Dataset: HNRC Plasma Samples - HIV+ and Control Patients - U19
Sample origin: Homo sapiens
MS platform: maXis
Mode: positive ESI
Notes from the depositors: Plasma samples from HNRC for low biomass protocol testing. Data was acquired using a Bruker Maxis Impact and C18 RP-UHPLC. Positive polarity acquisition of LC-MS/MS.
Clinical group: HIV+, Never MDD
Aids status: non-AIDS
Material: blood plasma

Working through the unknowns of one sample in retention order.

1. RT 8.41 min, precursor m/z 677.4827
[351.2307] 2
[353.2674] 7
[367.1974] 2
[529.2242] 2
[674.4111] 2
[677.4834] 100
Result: Tentative formulas, best first: C36H69O11+, score 0.16.

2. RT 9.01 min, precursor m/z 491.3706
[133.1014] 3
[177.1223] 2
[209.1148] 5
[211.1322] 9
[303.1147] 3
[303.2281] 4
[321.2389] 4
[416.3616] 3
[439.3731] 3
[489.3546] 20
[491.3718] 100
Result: Ion C28H52NaO5+, likely [M+Na]+ of C28H52O5; structure open.

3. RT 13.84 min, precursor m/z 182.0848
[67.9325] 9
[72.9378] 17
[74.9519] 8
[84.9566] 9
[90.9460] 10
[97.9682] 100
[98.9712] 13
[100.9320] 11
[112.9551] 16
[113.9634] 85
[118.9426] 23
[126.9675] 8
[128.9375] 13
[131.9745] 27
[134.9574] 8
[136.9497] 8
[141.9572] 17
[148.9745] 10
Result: Likely inorganic or metal-containing ion. Confidence 0.80.

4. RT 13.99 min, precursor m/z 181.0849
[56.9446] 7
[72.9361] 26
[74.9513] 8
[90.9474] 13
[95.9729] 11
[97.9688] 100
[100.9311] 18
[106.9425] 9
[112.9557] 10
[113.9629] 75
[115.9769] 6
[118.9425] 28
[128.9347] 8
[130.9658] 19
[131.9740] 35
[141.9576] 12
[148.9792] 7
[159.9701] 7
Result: Likely inorganic or metal-containing ion. Confidence 0.80.
